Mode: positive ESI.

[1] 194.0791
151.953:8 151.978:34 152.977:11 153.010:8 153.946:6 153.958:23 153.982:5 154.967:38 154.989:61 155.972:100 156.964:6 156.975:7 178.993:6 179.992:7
Reads as inorganic or metal-containing ion. A better scan would help confirm this. (p = 0.74). tR 5.6 min.

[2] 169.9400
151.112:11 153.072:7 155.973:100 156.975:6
Reads as inorganic or metal-containing ion. (p = 0.65). tR 5.6 min.

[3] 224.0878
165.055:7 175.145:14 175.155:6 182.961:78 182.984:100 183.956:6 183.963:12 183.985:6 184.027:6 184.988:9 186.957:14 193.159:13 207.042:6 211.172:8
Reads as inorganic or metal-containing ion. A better scan would help confirm this. (p = 0.78). tR 5.7 min.

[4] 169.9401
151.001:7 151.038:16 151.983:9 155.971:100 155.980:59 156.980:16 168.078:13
Reads as inorganic or metal-containing ion. A better scan would help confirm this. (p = 0.78). tR 5.7 min.

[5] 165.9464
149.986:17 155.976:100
Reads as inorganic or metal-containing ion. A better scan would help confirm this. (p = 0.78). tR 5.7 min.

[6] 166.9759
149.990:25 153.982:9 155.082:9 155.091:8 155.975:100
Reads as inorganic or metal-containing ion. A better scan would help confirm this. (p = 0.77). tR 5.7 min.

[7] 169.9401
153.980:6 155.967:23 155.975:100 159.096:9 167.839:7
Reads as inorganic or metal-containing ion. A better scan would help confirm this. (p = 0.78). tR 5.7 min.

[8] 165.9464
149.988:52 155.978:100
Reads as inorganic or metal-containing ion. A better scan would help confirm this. (p = 0.78). tR 5.7 min.

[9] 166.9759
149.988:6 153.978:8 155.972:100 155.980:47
Reads as inorganic or metal-containing ion. (p = 0.80). tR 5.7 min.

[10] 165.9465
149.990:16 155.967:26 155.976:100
Reads as inorganic or metal-containing ion. (p = 0.80). tR 5.8 min.

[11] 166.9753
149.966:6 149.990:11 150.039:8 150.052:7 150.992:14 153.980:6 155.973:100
Reads as inorganic or metal-containing ion. A better scan would help confirm this. (p = 0.77). tR 5.8 min.

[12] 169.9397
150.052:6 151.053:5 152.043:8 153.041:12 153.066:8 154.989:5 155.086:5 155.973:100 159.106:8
Reads as inorganic or metal-containing ion. A better scan would help confirm this. (p = 0.76). tR 5.8 min.

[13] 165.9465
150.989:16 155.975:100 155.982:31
Reads as inorganic or metal-containing ion. A better scan would help confirm this. (p = 0.78). tR 5.8 min.

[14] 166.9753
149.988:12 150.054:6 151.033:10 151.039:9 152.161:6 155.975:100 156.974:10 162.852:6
Reads as inorganic or metal-containing ion. (p = 0.80). tR 5.8 min.

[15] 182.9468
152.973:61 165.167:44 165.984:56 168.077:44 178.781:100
Reads as inorganic or metal-containing ion. (p = 0.65). tR 5.8 min.

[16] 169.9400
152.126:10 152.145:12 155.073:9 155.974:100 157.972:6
Reads as inorganic or metal-containing ion. A better scan would help confirm this. (p = 0.78). tR 5.8 min.

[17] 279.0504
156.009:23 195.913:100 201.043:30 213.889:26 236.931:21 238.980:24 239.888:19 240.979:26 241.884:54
Reads as inorganic or metal-containing ion. (p = 0.80). tR 5.8 min.

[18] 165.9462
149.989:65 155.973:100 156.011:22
Reads as inorganic or metal-containing ion. A better scan would help confirm this. (p = 0.78). tR 5.8 min.

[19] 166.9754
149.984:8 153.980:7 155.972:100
Reads as inorganic or metal-containing ion. A better scan would help confirm this. (p = 0.77). tR 5.8 min.

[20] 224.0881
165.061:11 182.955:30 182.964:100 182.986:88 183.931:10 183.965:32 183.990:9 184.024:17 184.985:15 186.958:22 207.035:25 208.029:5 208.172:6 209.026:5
Reads as inorganic or metal-containing ion. (p = 0.80). tR 5.8 min.

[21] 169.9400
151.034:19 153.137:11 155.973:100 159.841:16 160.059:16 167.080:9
Reads as inorganic or metal-containing ion. A better scan would help confirm this. (p = 0.78). tR 5.9 min.

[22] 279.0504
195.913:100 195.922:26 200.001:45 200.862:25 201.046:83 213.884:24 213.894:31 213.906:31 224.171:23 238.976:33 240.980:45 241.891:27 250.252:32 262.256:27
Reads as inorganic or metal-containing ion. (p = 0.65). tR 5.9 min.

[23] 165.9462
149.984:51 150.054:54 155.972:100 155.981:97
Reads as inorganic or metal-containing ion. (p = 0.80). tR 5.9 min.

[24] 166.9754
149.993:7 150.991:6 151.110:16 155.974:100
Reads as inorganic or metal-containing ion. A better scan would help confirm this. (p = 0.78). tR 5.9 min.

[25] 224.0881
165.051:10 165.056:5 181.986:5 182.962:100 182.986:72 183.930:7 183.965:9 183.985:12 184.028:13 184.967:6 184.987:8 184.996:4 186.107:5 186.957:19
Reads as inorganic or metal-containing ion. (p = 0.80). tR 5.9 min.

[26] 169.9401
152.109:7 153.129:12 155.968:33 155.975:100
Reads as inorganic or metal-containing ion. A better scan would help confirm this. (p = 0.76). tR 5.9 min.

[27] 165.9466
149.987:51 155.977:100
Reads as inorganic or metal-containing ion. A better scan would help confirm this. (p = 0.76). tR 5.9 min.

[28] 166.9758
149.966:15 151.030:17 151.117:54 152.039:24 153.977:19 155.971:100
Reads as inorganic or metal-containing ion. A better scan would help confirm this. (p = 0.51). tR 5.9 min.

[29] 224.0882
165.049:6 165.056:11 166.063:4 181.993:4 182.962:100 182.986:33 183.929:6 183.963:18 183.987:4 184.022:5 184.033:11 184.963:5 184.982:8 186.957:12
Reads as inorganic or metal-containing ion. (p = 0.80). tR 5.9 min.

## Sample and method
Method: UPLC-QTOF DDA MS/MS, 1 uL injection
Run type: blank
Dataset: Zostera 171106 CDWpeak 150-1200mz
Tags: seagrass
Repository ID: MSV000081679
